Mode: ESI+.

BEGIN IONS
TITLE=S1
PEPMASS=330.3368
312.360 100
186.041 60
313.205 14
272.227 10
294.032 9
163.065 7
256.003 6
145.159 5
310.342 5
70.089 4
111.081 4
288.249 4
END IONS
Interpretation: Ion formula probably C20H44NO2+. This scan alone may not settle the call. Elutes at 10.7 min.

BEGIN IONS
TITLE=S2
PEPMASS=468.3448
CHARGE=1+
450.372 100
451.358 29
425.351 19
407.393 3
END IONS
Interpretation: Ion formula probably C23H51NO6P+. Much of the strong signal is not assigned to this ion. Elutes at 10.8 min.

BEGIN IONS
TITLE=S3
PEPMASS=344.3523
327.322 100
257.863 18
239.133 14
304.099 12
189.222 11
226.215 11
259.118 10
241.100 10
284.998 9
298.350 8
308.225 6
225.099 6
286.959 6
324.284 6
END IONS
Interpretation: Ion formula probably C21H46NO2+. Elutes at 10.8 min.

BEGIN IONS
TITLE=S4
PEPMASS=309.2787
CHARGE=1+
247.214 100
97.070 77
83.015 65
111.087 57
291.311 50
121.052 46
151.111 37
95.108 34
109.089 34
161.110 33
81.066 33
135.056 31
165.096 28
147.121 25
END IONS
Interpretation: Ion formula probably C20H37O2+. This scan alone may not settle the call. Much of the strong signal is not assigned to this ion. Elutes at 10.9 min.

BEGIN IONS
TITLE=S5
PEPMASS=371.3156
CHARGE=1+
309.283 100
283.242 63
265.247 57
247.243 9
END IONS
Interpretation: Ion formula probably C22H43O4+. Much of the strong signal is not assigned to this ion. Elutes at 10.9 min.

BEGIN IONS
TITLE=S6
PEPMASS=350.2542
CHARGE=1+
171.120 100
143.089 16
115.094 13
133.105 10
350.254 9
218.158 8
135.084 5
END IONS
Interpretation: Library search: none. Tentative formulas, best first: C18H40NOS2+ (score 0.21, explains 83%). Elutes at 11.0 min.

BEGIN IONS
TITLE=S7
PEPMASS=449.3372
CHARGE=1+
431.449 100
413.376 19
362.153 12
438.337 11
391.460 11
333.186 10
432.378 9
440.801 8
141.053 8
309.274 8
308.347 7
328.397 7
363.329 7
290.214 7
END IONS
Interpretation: Ion formula probably C26H45N2O4+. This scan alone may not settle the call. Much of the strong signal is not assigned to this ion. Elutes at 11.2 min.

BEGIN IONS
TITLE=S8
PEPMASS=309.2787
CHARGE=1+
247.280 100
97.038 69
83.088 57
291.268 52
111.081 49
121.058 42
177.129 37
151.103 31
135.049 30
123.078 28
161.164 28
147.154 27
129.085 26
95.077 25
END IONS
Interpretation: Ion formula probably C20H37O2+. Much of the strong signal is not assigned to this ion. Elutes at 11.3 min.

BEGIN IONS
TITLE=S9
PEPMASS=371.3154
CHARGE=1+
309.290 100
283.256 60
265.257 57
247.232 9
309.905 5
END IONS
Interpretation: The ion is C22H43O4+. This scan alone may not settle the call. Much of the strong signal is not assigned to this ion. Elutes at 11.3 min.

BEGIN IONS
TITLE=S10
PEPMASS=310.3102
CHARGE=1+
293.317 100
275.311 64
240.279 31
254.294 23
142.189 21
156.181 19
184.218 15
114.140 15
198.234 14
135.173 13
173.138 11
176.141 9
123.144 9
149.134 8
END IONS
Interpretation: Ion formula probably C20H40NO+. Much of the strong signal is not assigned to this ion. Elutes at 11.6 min.

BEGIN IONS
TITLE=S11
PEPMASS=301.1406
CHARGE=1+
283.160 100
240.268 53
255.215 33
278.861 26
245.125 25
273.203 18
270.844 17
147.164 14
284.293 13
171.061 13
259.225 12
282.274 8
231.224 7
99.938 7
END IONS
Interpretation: The ion is C16H22NaO4+. This scan alone may not settle the call. Much of the strong signal is not assigned to this ion. Elutes at 11.6 min.

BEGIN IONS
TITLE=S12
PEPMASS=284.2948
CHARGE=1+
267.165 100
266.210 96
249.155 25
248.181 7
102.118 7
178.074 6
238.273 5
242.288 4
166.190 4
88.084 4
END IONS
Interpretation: Ion formula probably C18H38NO+. Much of the strong signal is not assigned to this ion. Elutes at 11.8 min.

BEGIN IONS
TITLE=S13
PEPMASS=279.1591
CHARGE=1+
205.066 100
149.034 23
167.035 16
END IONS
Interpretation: The ion is C16H23O4+. This scan alone may not settle the call. Much of the strong signal is not assigned to this ion. Elutes at 11.8 min.

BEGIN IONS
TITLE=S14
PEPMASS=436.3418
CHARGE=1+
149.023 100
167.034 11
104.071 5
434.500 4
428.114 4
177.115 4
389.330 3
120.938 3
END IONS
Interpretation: Ion formula probably C26H46NO4+. Class: Benzene and substituted derivatives. Estimated probability 0.73. Elutes at 12.0 min.
Assigned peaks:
- 149.023: C8H5O3+
- 167.034: C8H7O4+
Ranked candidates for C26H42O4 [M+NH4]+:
- 2-octadecoxycarbonylbenzoic acid, CCCCCCCCCCCCCCCCCCOC(=O)c1ccccc1C(=O)O 0.24
- Dinonyl phthalate, CCCCCCCCCOC(=O)c1ccccc1C(=O)OCCCCCCCCC 0.07
- 2-(2-methylheptadecan-4-yloxycarbonyl)benzoic acid, CCCCCCCCCCCCCC(CC(C)C)OC(=O)c1ccccc1C(=O)O 0.03
- none of these 0.66

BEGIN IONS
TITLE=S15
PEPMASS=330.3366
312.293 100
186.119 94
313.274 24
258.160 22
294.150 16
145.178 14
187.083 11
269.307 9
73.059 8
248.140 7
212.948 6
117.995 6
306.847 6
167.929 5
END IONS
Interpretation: Ion formula probably C20H44NO2+. Much of the strong signal is not assigned to this ion. Elutes at 12.1 min.

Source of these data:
Species: Homo sapiens
Acquired on: LTQ Orbitrap Velos
Genotype: empty vector control
Strain: HEK293T cell line
Method: positive ion mode lipidomics, LC-MS/MS
Material: cultured cells (lipid extract)
Study: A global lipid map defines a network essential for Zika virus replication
